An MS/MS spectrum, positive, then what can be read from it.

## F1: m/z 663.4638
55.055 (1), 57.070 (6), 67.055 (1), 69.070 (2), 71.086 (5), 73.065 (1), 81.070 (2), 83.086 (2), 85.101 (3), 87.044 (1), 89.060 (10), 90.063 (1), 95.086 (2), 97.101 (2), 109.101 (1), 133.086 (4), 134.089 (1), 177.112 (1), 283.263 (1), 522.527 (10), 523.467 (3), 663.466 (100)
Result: Likely formula C33H68O11 ([M+Na]+, ion C33H68NaO11+). This ion alone may not settle the call. Retention 5.5 min.
Peak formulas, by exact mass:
55.055 C4H7+
57.070 C4H9+
67.055 C5H7+
69.070 C5H9+
71.086 C5H11+
73.065 C4H9O+
81.070 C6H9+
83.086 C6H11+
85.101 C6H13+
87.044 C4H7O2+
89.060 C4H9O2+
95.086 C7H11+
97.101 C7H13+
109.101 C8H13+
133.086 C6H13O3+
177.112 C8H17O4+
283.263 C18H35O2+
523.467 C31H64NaO4+ loss of C2H4O7
663.466 precursor

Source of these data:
Sample origin: Homo sapiens
Acquired on: Q Exactive
Sample metadata: clinical group: healthy; method: C18 positive ESI, Q Exactive; extract: ethanol-water (9:1); material: anal region
Study: Amerindians UrbanizationGradient
